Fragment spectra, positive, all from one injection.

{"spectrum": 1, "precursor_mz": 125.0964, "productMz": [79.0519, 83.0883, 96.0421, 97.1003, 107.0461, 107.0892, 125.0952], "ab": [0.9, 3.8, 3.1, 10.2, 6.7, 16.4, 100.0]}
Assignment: Composition C8H13O+; not identified further. This scan alone may not settle the call. Eluted at 162 s.

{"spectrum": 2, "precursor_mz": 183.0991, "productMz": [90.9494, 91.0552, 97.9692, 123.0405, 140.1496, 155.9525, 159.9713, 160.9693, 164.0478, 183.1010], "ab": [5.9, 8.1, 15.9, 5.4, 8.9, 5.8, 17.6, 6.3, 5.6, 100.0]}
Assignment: Tentative composition C10H15O3+. This scan alone may not settle the call. Eluted at 163 s.

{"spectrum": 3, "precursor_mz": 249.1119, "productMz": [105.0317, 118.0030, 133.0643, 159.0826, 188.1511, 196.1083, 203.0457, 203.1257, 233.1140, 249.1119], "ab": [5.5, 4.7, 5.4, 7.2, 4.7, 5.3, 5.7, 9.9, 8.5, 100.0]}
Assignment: Tentative composition C14H17O4+. This scan alone may not settle the call. Eluted at 163 s.

{"spectrum": 4, "precursor_mz": 575.2283, "productMz": [181.0563, 233.0698, 233.0876, 261.1085, 287.0569, 337.1069, 338.1109, 365.1367, 366.1409, 417.1579], "ab": [7.2, 4.3, 6.8, 27.6, 7.1, 54.1, 10.4, 100.0, 13.5, 5.1], "annotation": ["", "", "", "C13H18NaO4+", "C15H11O6+", "", "", "", "", "C22H25O8+"]}
Assignment: C31H36NaO9+; most likely C31H36O9 as [M+Na]+. No structure assigned. Confidence 0.75. Eluted at 163 s.

{"spectrum": 5, "precursor_mz": 202.1809, "productMz": [118.9931, 123.0735, 141.0918, 143.1056, 144.1122, 155.0782, 160.1164, 184.1339, 185.1209, 202.1798], "ab": [2.2, 1.7, 1.7, 21.2, 2.1, 1.8, 1.8, 5.0, 3.2, 100.0], "annotation": ["", "", "", "C8H15O2+ (loss of C3H9N)", "", "", "", "", "", "C11H24NO2+ precursor"]}
Assignment: Composition C11H24NO2+; not identified further. This scan alone may not settle the call. Confidence 0.98. Eluted at 164 s.
Ranked candidates for C11H24NO2 [M]+: Hexanoylcholine, CCCCCC(=O)OCC[N+](C)(C)C: 0.17; 2-(2,3-dimethylbutanoyloxy)ethyl-trimethylazanium, CC(C)C(C)C(=O)OCC[N+](C)(C)C: 0.04; none of these: 0.79

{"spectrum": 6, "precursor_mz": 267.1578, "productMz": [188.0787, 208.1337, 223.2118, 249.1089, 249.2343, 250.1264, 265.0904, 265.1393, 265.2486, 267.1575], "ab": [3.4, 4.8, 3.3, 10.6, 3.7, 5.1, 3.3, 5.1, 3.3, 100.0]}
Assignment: Tentative composition C15H23O4+. This scan alone may not settle the call. Eluted at 164 s.

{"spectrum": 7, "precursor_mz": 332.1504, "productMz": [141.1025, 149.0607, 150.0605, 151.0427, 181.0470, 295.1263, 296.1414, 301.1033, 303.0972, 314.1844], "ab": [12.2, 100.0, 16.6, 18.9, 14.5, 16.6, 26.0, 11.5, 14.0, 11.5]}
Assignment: Composition C18H22NO5+; not identified further. This scan alone may not settle the call. Some main peaks are unassigned, so the spectrum may be mixed. Eluted at 165 s.

{"spectrum": 8, "precursor_mz": 503.3039, "productMz": [89.0607, 133.0877, 177.1120, 217.0497, 221.1412, 265.1140, 267.1466, 327.1860, 353.2168, 503.3015], "ab": [44.7, 52.9, 34.5, 9.3, 15.3, 12.9, 17.9, 9.8, 12.1, 100.0], "annotation": ["C4H9O2+ (piece *CCOCCO)", "C6H13O3+ (piece *CCOCCOCCO)", "C8H17O4+ (piece *CCOCCOCCOCCO)", "C12H9O4+", "", "", "C11H23O7+", "", "C16H33O8+ (piece *CCOCCOCCOCCOCCOCCOCCOCCO)", "C22H47O12+ precursor"]}
Assignment: [M+H]+ of C22H46O12, probably undecaethylene glycol, OCCOCCOCCOCCOCCOCCOCCOCCOCCOCCOCCO. Confidence 0.83. Eluted at 166 s.
Ranked candidates for C22H46O12 [M+H]+: undecaethylene glycol, OCCOCCOCCOCCOCCOCCOCCOCCOCCOCCOCCO: 0.83; none of these: 0.17

{"spectrum": 9, "precursor_mz": 520.3330, "productMz": [89.0632, 133.0863, 262.1075, 267.1552, 281.1284, 337.0969, 503.3072, 504.3123, 517.2305, 520.3349], "ab": [12.7, 38.7, 14.7, 14.6, 42.8, 16.8, 96.7, 21.9, 27.6, 100.0], "annotation": ["", "C6H13O3+", "C14H16NO4+", "", "", "", "C22H47O12+ (loss of NH3)", "", "", "C22H50NO12+ precursor"]}
Assignment: Tentative composition C22H50NO12+. This scan alone may not settle the call. Confidence 0.72. Eluted at 166 s.

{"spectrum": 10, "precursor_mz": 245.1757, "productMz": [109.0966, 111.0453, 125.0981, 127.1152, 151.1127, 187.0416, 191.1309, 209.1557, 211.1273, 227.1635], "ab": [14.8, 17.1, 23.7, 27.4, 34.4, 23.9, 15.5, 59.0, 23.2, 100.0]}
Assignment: Tentative composition C13H25O4+. This scan alone may not settle the call. Some main peaks are unassigned, so the spectrum may be mixed. Eluted at 167 s.

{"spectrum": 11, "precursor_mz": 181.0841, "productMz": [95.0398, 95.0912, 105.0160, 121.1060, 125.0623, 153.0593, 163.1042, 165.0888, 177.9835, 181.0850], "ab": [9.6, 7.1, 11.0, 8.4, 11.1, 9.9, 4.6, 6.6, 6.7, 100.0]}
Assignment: Tentative composition C10H13O3+. This scan alone may not settle the call. Eluted at 167 s.

{"spectrum": 12, "precursor_mz": 619.2517, "productMz": [249.0901, 307.1463, 308.1589, 323.1432, 337.1046, 343.1004, 349.0735, 349.1112, 353.1918, 366.1360], "ab": [22.7, 100.0, 37.2, 24.4, 33.4, 22.4, 32.6, 36.1, 34.3, 29.1], "annotation": ["", "", "", "", "", "", "", "", "C17H30NaO6+", ""]}
Assignment: Tentative composition C26H44NaO15+. Another ion of the same compound would help confirm this. Confidence 0.69. Eluted at 169 s.

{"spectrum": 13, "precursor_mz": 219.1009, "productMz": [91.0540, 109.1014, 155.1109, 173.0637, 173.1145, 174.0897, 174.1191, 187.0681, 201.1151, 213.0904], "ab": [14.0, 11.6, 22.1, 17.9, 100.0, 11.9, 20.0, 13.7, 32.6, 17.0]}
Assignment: Tentative composition C13H15O3+. This scan alone may not settle the call. Some main peaks are unassigned, so the spectrum may be mixed. Eluted at 169 s.

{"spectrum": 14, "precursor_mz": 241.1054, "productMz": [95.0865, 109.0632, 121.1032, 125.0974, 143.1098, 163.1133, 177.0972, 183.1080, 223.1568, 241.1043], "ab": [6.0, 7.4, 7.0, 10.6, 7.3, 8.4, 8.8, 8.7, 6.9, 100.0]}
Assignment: Neutral losses: C5H8O4 to 109.0632. Low-mass fragments fit 95.0865 C7H11+. Eluted at 170 s.

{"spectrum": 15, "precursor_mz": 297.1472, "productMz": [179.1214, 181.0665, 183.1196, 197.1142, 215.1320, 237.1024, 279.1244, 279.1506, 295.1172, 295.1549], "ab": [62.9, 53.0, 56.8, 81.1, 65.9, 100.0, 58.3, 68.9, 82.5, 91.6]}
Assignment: Composition C19H21O3+; not identified further. This scan alone may not settle the call. Some main peaks are unassigned, so the spectrum may be mixed. Eluted at 170 s.

{"spectrum": 16, "precursor_mz": 435.1649, "productMz": [167.0696, 181.0551, 233.0818, 234.0849, 235.0970, 251.0896, 281.1079, 417.1562, 418.1497, 435.1706], "ab": [100.0, 68.1, 95.3, 17.4, 38.7, 27.9, 18.0, 82.2, 18.5, 24.0], "annotation": ["C9H11O3+", "", "C13H13O4+", "", "C13H15O4+", "C13H15O5+", "", "C22H25O8+ (loss of H2O)", "", ""]}
Assignment: Tentative composition C22H27O9+. Confidence 0.60. Eluted at 170 s.
Ranked candidates for C22H26O9 [M+H]+: Ciwujiatone, COc1cc(C(=O)C2COC(c3cc(OC)c(O)c(OC)c3)C2CO)cc(OC)c1O: 0.29; none of these: 0.71

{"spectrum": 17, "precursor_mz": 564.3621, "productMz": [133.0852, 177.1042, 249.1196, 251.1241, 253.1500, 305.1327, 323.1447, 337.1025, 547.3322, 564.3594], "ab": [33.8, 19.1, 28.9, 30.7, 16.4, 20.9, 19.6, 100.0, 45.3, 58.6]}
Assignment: Tentative composition C24H54NO13+. This scan alone may not settle the call. Eluted at 172 s.

{"spectrum": 18, "precursor_mz": 535.2759, "productMz": [175.1476, 193.1568, 211.1209, 211.1679, 212.1717, 267.1612, 295.1481, 337.1074, 373.1709, 373.2327], "ab": [12.7, 14.7, 13.9, 100.0, 11.1, 18.6, 8.7, 22.6, 9.8, 9.9], "annotation": ["C13H19+", "C13H21O+", "", "C13H23O2+", "", "C15H23O4+", "", "", "C14H29O11+", ""]}
Assignment: Tentative composition C25H43O12+. Confidence 0.80. Eluted at 173 s.

{"spectrum": 19, "precursor_mz": 499.2304, "productMz": [254.0801, 261.1125, 267.1562, 319.1010, 337.1043, 338.0579, 338.1064, 381.2255, 480.2456, 497.1262], "ab": [9.6, 14.2, 15.2, 8.4, 100.0, 9.0, 39.9, 7.5, 8.9, 7.7], "annotation": ["", "", "C13H24NaO4+", "", "C18H18NaO5+", "", "", "", "", ""]}
Assignment: Tentative composition C26H36NaO8+. Another ion of the same compound would help confirm this. Confidence 0.66. Eluted at 178 s.

{"spectrum": 20, "precursor_mz": 245.1392, "productMz": [97.1013, 107.0857, 125.0956, 171.1006, 189.0676, 189.1125, 227.1287, 228.1137, 228.1345, 245.1383], "ab": [5.0, 2.9, 3.1, 3.9, 2.0, 16.2, 22.0, 3.0, 2.6, 100.0], "annotation": ["C7H13+", "C8H11+", "C8H13O+", "C9H15O3+ (loss of C3H6O2)", "", "C9H17O4+ (loss of C3H4O)", "C12H19O4+ (loss of H2O)", "", "", "C12H21O5+ precursor"]}
Assignment: Composition C12H21O5+; not identified further. Confidence 0.96. Eluted at 178 s.

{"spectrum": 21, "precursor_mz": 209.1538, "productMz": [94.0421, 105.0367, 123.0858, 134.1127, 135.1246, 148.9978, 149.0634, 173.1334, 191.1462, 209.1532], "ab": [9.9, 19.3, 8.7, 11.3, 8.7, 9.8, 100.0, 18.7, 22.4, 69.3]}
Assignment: Composition C13H21O2+; not identified further. This scan alone may not settle the call. Eluted at 179 s.

{"spectrum": 22, "precursor_mz": 167.0706, "productMz": [105.0078, 105.0335, 106.0391, 123.0416, 125.1040, 167.0734], "ab": [6.9, 100.0, 15.6, 7.8, 4.0, 35.0], "annotation": ["", "C7H5O+ (loss of C2H6O2)", "", "", "", ""]}
Assignment: [M+H]+ of C9H10O3; best candidate, uncertain: 2-Hydroxyethyl benzoate, O=C(OCCO)c1ccccc1. This scan alone may not settle the call. Confidence 0.61. Eluted at 180 s.
Ranked candidates for C9H10O3 [M+H]+: 2-Hydroxyethyl benzoate, O=C(OCCO)c1ccccc1: 0.61; 2-phenyl-1,3-dioxolan-2-ol, OC1(c2ccccc2)OCCO1: 0.03; none of these: 0.36

{"spectrum": 23, "precursor_mz": 405.1904, "productMz": [107.0420, 163.0726, 167.0716, 168.0666, 179.0461, 193.0852, 233.1227, 387.1739, 387.1871, 405.1932], "ab": [7.9, 21.3, 100.0, 7.9, 7.9, 9.2, 8.5, 19.5, 17.9, 40.6], "annotation": ["", "", "C9H11O3+", "", "", "C11H13O3+", "", "", "", "C22H29O7+ precursor"]}
Assignment: C22H29O7+; most likely C22H28O7 as [M+H]+. No structure assigned. Confidence 0.81. Eluted at 181 s.
Ranked candidates for C22H28O7 [M+H]+: COc1cc(CCC(=O)CC(O)CCc2cc(OC)c(O)c(OC)c2)ccc1O: 0.15; none of these: 0.85

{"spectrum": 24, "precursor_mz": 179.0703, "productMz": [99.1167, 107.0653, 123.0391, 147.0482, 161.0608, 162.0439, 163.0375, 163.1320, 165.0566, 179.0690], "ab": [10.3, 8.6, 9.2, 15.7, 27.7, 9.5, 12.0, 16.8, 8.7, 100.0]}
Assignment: C10H11O3+; most likely C10H10O3 as [M+H]+. No structure assigned. Eluted at 181 s.

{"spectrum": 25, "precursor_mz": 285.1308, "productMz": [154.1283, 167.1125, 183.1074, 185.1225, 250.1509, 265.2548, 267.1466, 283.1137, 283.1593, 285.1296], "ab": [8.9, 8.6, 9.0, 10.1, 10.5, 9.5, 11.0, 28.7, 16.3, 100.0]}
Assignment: Composition C12H22NaO6+; not identified further. Another ion of the same compound would help confirm this. Eluted at 181 s.

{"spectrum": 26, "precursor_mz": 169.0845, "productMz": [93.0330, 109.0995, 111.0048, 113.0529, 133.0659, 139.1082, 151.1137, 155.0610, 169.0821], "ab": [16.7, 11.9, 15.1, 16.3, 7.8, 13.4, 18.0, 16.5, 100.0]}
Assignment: Tentative composition C7H14NaO3+. This scan alone may not settle the call. Eluted at 181 s.

{"spectrum": 27, "precursor_mz": 423.2019, "productMz": [163.0768, 167.0694, 168.0731, 179.0765, 181.0905, 193.0885, 261.1024, 355.1559, 387.1827, 405.1884], "ab": [22.5, 100.0, 17.4, 10.0, 10.4, 13.6, 13.6, 23.9, 17.6, 21.6], "annotation": ["C10H11O2+", "C9H11O3+", "", "", "", "", "", "C21H23O5+ (loss of CH8O3)", "C22H27O6+ (loss of 2 H2O)", "C22H29O7+ (loss of H2O)"]}
Assignment: Tentative composition C22H31O8+. Another ion of the same compound would help confirm this. Confidence 0.76. Eluted at 182 s.

{"spectrum": 28, "precursor_mz": 577.2218, "productMz": [261.1072, 262.1159, 265.1429, 307.1518, 337.1050, 338.1131, 365.1364, 366.1379, 575.1995, 577.2272], "ab": [26.0, 14.4, 20.0, 20.6, 100.0, 19.5, 90.4, 39.0, 14.1, 72.5], "annotation": ["C13H18NaO4+", "", "", "", "C18H18NaO5+", "", "C20H22NaO5+", "", "", "C27H38NaO12+ precursor"]}
Assignment: C27H38NaO12+; most likely C27H38O12 as [M+Na]+. No structure assigned. Another ion of the same compound would help confirm this. Confidence 0.71. Eluted at 183 s.

{"spectrum": 29, "precursor_mz": 265.1074, "productMz": [173.0606, 190.0618, 191.0670, 203.0625, 205.0862, 206.0894, 217.0867, 223.1055, 235.0936, 263.1265], "ab": [33.2, 21.8, 10.6, 9.9, 100.0, 12.3, 25.1, 8.2, 25.0, 7.5], "annotation": ["C11H9O2+ (loss of C3H8O3)", "", "", "", "C12H13O3+ (loss of C2H4O2)", "", "C13H13O3+ (loss of CH4O2)", "", "", ""]}
Assignment: Composition C14H17O5+; not identified further. This scan alone may not settle the call. Confidence 0.98. Eluted at 184 s.

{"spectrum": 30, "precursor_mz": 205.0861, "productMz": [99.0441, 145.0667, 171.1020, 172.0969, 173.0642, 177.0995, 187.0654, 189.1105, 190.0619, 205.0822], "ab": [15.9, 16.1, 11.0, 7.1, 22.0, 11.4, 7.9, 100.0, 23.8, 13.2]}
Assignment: Composition C12H13O3+; not identified further. This scan alone may not settle the call. Some main peaks are unassigned, so the spectrum may be mixed. Eluted at 185 s.

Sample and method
Source: Homo sapiens
Instrument: maXis
Study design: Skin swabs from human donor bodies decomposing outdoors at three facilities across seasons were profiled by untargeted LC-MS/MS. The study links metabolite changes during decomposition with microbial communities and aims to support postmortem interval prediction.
Treatment: decomposition of donor body outdoors
Material: skin swab
Clinical group: deceased
Method: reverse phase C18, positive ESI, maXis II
Extract: 80% methanol
Dataset: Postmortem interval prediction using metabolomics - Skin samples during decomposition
